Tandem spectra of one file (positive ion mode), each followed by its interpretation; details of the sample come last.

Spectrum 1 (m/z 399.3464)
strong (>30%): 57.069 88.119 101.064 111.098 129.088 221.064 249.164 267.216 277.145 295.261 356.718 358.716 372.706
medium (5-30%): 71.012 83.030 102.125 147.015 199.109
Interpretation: Tentative composition C24H47O4+. Some main peaks are unassigned, so the spectrum may be mixed. tR 34.0 min.

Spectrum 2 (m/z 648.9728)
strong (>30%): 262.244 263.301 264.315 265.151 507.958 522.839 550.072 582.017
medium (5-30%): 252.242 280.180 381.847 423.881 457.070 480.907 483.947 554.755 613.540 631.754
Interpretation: No confident match or formula. tR 33.9 min.

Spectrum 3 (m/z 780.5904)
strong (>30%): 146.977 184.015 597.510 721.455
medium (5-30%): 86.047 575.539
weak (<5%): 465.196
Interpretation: Tentative composition C45H83NO7P+. tR 33.8 min.
Fragment ions: 597.510 C39H67NO3+• | 575.539 C38H71O3+ | 184.015 C7H7NO3P+

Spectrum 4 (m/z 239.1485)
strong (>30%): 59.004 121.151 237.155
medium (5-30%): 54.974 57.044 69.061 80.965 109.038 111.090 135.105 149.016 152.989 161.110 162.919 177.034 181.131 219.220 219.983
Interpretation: Unknown. tR 34.0 min.

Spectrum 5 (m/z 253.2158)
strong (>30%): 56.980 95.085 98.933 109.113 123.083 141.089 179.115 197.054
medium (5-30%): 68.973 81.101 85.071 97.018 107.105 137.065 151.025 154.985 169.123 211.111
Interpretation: Unknown. tR 33.6 min.

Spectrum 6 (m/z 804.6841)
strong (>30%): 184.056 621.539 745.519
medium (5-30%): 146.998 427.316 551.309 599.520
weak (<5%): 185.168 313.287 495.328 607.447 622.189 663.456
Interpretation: Tentative composition C46H95NO7P+. This scan alone may not settle the call. Some main peaks are unassigned, so the spectrum may be mixed. tR 34.0 min.

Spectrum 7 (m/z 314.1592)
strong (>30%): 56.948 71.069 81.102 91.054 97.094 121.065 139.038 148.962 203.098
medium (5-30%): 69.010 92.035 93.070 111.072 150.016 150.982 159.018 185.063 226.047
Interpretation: Tentative composition C15H24NO6+. Some main peaks are unassigned, so the spectrum may be mixed. tR 33.6 min.

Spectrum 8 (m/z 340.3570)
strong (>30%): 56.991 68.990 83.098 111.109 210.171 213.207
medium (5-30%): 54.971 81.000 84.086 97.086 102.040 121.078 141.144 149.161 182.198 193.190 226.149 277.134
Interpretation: Unknown. tR 33.7 min.

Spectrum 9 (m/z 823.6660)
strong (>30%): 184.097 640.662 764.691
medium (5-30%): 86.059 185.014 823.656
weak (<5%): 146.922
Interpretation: Tentative composition C46H93N2NaO6P+. This scan alone may not settle the call. Estimated probability 0.73. tR 33.7 min.
Fragment ions: 823.656 C46H93N2NaO6P+ (precursor) | 184.097 C9H14NO3+ | 86.059 C4H8NO+

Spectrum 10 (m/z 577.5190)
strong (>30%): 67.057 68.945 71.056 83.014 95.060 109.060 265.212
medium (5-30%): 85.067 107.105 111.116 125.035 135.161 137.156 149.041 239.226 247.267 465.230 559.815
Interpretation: Unknown. tR 33.8 min.

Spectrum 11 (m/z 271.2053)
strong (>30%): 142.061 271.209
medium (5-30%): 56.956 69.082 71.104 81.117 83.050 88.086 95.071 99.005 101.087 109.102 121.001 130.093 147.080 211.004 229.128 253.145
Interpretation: Not annotated. tR 33.7 min.

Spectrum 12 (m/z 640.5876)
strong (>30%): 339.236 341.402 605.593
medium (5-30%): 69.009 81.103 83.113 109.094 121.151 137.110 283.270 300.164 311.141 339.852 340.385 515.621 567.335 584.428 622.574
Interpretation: Tentative composition C39H78NO5+. Some main peaks are unassigned, so the spectrum may be mixed. tR 33.8 min.

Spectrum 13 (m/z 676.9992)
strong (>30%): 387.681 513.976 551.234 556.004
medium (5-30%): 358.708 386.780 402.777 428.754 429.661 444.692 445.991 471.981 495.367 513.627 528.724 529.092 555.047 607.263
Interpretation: Likely inorganic or metal-containing ion. This scan alone may not settle the call. Estimated probability 0.75. tR 33.8 min.

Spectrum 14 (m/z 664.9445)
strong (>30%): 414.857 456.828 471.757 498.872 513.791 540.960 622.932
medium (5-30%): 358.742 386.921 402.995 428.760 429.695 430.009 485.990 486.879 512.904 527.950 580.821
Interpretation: Likely inorganic or metal-containing ion. Estimated probability 0.65. tR 33.8 min.

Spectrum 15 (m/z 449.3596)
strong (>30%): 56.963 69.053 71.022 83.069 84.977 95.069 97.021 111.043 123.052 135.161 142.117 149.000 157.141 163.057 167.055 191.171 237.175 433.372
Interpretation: Tentative composition C26H50NaO4+. Another ion of the same compound would help confirm this. Some main peaks are unassigned, so the spectrum may be mixed. tR 34.0 min.

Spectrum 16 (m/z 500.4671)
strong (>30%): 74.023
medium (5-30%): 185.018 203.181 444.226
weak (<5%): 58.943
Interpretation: Tentative composition C30H62NO4+. Estimated probability 0.57. tR 33.9 min.
Fragment ions: 74.023 C2H4NO2+

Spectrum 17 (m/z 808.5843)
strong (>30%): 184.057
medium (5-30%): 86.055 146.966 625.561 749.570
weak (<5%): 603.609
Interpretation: Tentative composition C46H83NO8P+. tR 33.8 min.

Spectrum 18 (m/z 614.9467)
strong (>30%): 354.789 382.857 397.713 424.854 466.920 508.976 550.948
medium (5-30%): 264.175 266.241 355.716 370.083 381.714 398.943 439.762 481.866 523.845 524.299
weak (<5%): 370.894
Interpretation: Likely inorganic or metal-containing ion. Estimated probability 0.65. tR 33.9 min.

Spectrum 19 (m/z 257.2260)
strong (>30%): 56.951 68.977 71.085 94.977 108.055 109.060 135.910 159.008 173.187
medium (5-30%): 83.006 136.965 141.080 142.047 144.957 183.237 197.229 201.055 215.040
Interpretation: No annotation. tR 33.6 min.

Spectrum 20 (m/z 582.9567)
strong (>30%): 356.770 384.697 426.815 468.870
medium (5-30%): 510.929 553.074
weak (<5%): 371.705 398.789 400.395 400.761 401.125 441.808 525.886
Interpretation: Likely inorganic or metal-containing ion. Estimated probability 0.65. tR 33.9 min.

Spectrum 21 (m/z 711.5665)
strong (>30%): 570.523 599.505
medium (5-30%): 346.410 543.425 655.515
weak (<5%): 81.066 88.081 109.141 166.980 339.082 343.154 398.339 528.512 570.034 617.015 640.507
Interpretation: Ranked ion formulas (unconfirmed): C44H75N2O5+ (62% of fragment height). tR 33.8 min.

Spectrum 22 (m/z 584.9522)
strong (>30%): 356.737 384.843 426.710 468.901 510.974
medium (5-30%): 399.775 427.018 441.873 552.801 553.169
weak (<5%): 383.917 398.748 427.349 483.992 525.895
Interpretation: Likely inorganic or metal-containing ion. Estimated probability 0.65. tR 33.7 min.

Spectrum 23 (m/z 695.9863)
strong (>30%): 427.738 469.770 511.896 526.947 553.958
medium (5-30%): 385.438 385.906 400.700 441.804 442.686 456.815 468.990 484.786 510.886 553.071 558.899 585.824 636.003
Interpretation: Likely inorganic or metal-containing ion. Estimated probability 0.65. tR 33.9 min.

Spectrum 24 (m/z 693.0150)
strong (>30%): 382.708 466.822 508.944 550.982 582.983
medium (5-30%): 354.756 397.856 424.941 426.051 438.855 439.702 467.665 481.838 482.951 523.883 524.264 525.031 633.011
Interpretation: Likely inorganic or metal-containing ion. Estimated probability 0.65. tR 33.9 min.

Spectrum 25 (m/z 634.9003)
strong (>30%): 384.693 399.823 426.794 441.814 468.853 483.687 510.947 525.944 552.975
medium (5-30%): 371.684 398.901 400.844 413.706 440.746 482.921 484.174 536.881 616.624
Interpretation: Likely inorganic or metal-containing ion. Estimated probability 0.65. tR 34.0 min.

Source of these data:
Organism: Homo sapiens
Instrument: Orbitrap Eclipse
Material: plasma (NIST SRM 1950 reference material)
Method: MS/MS in quadrupole linear ion trap
Study: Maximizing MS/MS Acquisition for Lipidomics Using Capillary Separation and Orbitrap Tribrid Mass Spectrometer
